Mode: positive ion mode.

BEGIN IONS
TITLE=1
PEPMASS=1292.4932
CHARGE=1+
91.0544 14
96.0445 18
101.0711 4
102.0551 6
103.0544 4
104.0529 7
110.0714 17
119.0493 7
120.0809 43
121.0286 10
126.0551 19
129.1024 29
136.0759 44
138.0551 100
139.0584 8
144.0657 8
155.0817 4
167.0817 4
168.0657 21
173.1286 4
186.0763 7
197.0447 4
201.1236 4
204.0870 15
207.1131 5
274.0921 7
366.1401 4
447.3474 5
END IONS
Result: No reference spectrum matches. No confident formula. Fragments with one fitting formula: 168.0657 C8H10NO3+, 144.0657 C6H10NO3+, 138.0551 C7H8NO2+, 136.0759 C8H10NO+, 129.1024 C6H13N2O+, 126.0551 C6H8NO2+, 120.0809 C8H10N+, 110.0714 C5H8N3+, 102.0551 C4H8NO2+, 96.0445 C5H6NO+, 91.0544 C7H7+. Commonly read as 136.0759 (tyrosine immonium), 120.0809 (phenylalanine immonium), 110.0714 (histidine immonium), though other structures fit. It comes off at 3156 s.

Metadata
Sample origin: Micrurus mipartitus multifasciatus
Acquired on: Q Exactive
Preparation in this study: Venom analysed by top-down LC-MS/MS on a Q Exactive, either native or after disulfide reduction.
Material: venom
Treatment: native (no reduction)
Title: Micrurus Top-down Venom Proteomics
Repository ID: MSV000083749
